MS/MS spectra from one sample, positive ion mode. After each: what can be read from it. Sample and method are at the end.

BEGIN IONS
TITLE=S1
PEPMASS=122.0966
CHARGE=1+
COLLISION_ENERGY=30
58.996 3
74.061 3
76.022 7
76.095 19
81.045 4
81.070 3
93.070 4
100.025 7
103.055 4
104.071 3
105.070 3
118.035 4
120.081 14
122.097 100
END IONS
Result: Ion formula probably C8H12N+. Another ion of the same compound would help confirm this. tR 14.6 min.

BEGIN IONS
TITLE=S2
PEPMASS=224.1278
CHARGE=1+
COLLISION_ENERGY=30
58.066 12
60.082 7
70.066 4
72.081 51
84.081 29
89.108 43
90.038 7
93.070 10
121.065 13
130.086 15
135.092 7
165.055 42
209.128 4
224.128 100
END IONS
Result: Ion formula probably C12H18NO3+. tR 14.6 min.
Fragment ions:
- 224.128: precursor
- 165.055: C9H9O3+ (C3H9N lost)
- 130.086: C6H12NO2+ (C6H6O lost)
- 121.065: C8H9O+
- 93.070: C7H9+
- 84.081: C5H10N+
- 72.081: C4H10N+
- 70.066: C4H8N+
- 60.082: C3H10N+
- 58.066: C3H8N+

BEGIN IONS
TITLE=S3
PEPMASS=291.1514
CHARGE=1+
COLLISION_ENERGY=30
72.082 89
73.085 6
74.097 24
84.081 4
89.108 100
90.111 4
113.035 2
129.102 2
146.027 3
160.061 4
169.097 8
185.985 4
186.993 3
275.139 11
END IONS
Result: Low-mass fragments fit 89.108 C4H13N2+, 74.097 C4H12N+, 72.082 C4H10N+. Candidate ion formulas, none certain: C16H23N2OS+ 0.13. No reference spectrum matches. tR 14.6 min.

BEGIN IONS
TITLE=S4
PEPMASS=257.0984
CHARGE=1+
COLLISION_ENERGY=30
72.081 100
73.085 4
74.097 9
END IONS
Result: Candidate ion formulas, none certain: C7H17N2O8+ 0.45. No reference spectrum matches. tR 14.6 min.

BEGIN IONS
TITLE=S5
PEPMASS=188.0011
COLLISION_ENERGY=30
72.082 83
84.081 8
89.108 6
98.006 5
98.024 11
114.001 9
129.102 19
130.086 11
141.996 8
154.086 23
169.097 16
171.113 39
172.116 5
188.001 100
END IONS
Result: Low-mass fragments fit 98.024 C4H4NO2+. Formula: undetermined. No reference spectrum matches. The spectrum may be mixed. tR 14.6 min.

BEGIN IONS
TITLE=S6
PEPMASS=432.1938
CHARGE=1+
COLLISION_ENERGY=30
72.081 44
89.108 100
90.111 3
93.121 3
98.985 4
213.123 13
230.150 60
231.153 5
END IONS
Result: Low-mass fragments fit 89.108 C4H13N2+, 72.081 C4H10N+. Formula: undetermined. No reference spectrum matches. tR 14.7 min.

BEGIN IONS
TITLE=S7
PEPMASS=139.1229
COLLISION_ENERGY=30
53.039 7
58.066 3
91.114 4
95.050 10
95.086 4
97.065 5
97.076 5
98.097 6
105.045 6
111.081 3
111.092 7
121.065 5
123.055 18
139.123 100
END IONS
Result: Ion formula probably C8H15N2+. The spectrum may be mixed. tR 14.7 min.

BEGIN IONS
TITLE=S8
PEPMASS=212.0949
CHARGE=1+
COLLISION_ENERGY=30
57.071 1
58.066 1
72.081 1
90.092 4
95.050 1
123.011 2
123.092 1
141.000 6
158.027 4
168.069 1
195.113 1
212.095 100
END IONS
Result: Ion formula probably C7H18NO4S+. tR 14.7 min.

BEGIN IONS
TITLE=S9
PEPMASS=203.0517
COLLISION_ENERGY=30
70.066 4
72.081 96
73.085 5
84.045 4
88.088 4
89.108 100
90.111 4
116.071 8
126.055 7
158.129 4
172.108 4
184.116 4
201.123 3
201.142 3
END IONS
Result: Formula: undetermined. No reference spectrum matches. tR 14.7 min.

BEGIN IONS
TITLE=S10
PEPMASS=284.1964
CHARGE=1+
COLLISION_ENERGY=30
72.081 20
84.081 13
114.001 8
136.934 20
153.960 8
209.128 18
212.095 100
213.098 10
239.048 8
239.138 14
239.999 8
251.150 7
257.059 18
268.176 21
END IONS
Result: Ion formula probably C14H26N3O3+. This spectrum alone may not be enough to confirm it. Much of the strong signal is not assigned to this ion. tR 14.6 min.

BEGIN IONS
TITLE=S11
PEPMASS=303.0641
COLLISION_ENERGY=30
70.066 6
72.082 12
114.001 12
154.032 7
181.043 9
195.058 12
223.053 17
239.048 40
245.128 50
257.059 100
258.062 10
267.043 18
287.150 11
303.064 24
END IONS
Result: Likely formula C11H14N2O6S ([M+H]+, ion C11H15N2O6S+). tR 14.7 min.
Fragment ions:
- 303.064: precursor
- 267.043: C11H11N2O4S+ (2 H2O lost)
- 257.059: C10H13N2O4S+ (CH2O2 lost)
- 239.048: C10H11N2O3S+ (CH2O2 + H2O lost)
- 223.053: C10H11N2O2S+ (CH4O4 lost)
- 195.058: C9H11N2OS+
- 181.043: C8H9N2OS+
- 154.032: C7H8NOS+
- 114.001: C4H4NOS+
- 72.082: C4H10N+
- 70.066: C4H8N+

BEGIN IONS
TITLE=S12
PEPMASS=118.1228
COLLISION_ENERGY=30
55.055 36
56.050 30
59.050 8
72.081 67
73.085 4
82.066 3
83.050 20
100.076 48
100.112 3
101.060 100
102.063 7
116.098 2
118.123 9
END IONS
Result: Likely formula C6H15NO ([M+H]+, ion C6H16NO+). Much of the strong signal is not assigned to this ion. The spectrum may be mixed. tR 14.7 min.

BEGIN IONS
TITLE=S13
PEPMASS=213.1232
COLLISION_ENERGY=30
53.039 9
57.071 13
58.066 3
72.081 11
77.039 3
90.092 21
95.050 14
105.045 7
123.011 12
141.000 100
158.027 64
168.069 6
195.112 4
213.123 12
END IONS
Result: Ion formula C10H17N2O3+; adduct and structure open. Another ion of the same compound would help confirm this. The spectrum may be mixed. tR 14.6 min.

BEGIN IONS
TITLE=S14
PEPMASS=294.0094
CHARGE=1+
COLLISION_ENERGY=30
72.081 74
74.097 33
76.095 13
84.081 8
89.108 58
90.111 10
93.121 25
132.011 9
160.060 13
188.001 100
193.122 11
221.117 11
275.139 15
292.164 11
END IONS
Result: Low-mass fragments fit 89.108 C4H13N2+, 84.081 C5H10N+, 74.097 C4H12N+, 72.081 C4H10N+. Formula: undetermined. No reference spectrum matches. tR 14.6 min.

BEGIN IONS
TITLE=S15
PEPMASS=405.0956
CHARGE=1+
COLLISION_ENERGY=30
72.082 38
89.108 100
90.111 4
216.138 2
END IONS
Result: Low-mass fragments fit 89.108 C4H13N2+, 72.082 C4H10N+. Candidate ion formulas, none certain: C15H21N2O9S+ 0.21. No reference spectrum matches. tR 14.7 min.

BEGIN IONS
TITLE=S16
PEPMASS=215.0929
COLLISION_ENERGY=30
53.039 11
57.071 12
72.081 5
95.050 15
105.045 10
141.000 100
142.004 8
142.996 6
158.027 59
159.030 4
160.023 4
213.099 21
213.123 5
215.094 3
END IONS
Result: Precursor loses C6H10O5 to 53.039. Low-mass fragments fit 105.045 C6H5N2+, 95.050 C6H7O+, 72.081 C4H10N+, 57.071 C4H9+, 53.039 C4H5+. Formula: undetermined. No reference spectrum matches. tR 14.7 min.

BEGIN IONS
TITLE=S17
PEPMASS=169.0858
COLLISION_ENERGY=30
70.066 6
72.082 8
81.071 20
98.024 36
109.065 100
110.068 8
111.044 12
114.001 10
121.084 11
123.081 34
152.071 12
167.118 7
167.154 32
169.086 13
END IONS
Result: Likely formula C9H12O3 ([M+H]+, ion C9H13O3+). tR 14.6 min.
Fragment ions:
- 169.086: precursor
- 123.081: C8H11O+ (CH2O2 lost)
- 111.044: C6H7O2+ (C3H6O lost)
- 109.065: C7H9O+ (C2H4O2 lost)
- 81.071: C6H9+ (C3H4O3 lost)

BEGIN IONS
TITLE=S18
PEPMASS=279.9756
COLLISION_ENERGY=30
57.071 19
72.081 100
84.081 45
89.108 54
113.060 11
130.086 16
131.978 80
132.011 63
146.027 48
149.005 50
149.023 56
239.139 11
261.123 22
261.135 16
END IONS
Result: Low-mass fragments fit 72.081 C4H10N+, 57.071 C4H9+. Formula: undetermined. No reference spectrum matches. tR 14.6 min.

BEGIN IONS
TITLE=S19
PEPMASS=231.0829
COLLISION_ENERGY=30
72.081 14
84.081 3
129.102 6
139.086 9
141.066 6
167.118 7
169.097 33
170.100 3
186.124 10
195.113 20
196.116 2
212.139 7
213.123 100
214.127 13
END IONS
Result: Formula: undetermined. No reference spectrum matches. The spectrum may be mixed. tR 14.6 min.

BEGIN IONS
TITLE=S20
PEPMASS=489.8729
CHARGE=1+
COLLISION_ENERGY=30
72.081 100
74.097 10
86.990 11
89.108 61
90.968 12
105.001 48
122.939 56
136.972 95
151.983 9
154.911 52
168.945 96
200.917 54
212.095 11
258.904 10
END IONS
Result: Reads as inorganic or metal-containing ion. tR 14.6 min.

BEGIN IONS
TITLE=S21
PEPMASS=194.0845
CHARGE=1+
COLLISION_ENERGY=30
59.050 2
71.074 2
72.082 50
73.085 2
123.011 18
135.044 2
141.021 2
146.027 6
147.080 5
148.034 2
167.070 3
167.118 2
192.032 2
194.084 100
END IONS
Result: Ion formula probably C7H16NO3S+. tR 14.6 min.
Fragment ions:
- 194.084: precursor
- 146.027: C5H8NO2S+ (C2H8O lost)
- 123.011: C3H7O3S+ (C4H9N lost)
- 72.082: C4H10N+

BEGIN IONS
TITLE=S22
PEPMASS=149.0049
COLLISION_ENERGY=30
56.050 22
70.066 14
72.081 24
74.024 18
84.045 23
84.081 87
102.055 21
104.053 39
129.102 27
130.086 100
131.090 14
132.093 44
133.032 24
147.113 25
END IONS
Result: Formula: undetermined. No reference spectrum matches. tR 14.6 min.

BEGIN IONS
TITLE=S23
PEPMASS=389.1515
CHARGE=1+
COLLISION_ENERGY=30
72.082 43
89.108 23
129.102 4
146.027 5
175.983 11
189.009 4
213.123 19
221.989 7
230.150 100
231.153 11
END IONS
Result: Low-mass fragments fit 89.108 C4H13N2+, 72.082 C4H10N+. Formula: undetermined. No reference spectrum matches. tR 14.7 min.

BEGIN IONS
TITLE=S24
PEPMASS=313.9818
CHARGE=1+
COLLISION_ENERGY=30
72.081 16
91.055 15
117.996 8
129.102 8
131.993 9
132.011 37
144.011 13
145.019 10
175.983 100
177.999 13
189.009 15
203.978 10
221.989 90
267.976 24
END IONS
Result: Precursor loses CH2O2 to 267.976. Low-mass fragments fit 91.055 C7H7+, 72.081 C4H10N+. Candidate ion formulas, none certain: C10H9N3O3PS2+ 0.14. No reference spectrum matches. tR 14.6 min.

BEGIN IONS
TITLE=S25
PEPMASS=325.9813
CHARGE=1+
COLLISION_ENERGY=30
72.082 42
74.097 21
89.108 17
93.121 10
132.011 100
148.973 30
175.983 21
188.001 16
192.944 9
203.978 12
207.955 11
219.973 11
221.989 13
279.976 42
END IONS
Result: Precursor loses CH2O2 to 279.976. Low-mass fragments fit 89.108 C4H13N2+, 74.097 C4H12N+, 72.082 C4H10N+. Formula: undetermined. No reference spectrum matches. tR 14.6 min.

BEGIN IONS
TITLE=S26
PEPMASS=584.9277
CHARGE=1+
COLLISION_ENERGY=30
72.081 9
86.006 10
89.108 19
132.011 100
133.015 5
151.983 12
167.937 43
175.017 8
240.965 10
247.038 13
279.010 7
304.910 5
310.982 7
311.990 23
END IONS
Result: Low-mass fragments fit 89.108 C4H13N2+, 72.081 C4H10N+. Formula: undetermined. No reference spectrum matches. tR 14.6 min.

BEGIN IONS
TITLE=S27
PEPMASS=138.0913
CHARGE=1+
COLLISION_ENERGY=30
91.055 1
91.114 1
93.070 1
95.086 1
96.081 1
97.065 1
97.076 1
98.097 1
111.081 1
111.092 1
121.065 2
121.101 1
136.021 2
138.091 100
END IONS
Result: Ion formula C8H12NO+; adduct and structure open. tR 14.7 min.

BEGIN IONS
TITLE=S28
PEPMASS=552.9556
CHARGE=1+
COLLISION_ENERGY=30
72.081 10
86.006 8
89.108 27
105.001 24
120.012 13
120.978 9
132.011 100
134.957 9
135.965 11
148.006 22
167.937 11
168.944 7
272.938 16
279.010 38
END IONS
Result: Low-mass fragments fit 89.108 C4H13N2+, 72.081 C4H10N+. Formula: undetermined. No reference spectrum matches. tR 14.6 min.

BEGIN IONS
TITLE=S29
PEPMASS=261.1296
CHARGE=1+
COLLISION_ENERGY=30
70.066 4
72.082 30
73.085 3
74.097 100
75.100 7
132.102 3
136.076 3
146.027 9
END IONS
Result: Formula: undetermined. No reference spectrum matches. tR 14.7 min.

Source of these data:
Organism: Mus musculus gut microbiota
Acquired on: Thermo Q Exactive Orbitrap
Dose: 4 g/L
Material: culture medium of fecal microbiota
Treatment: 13C-cellulose
Method: HILIC positive mode
Time: 24 h
This injection: matrix: Media
Project: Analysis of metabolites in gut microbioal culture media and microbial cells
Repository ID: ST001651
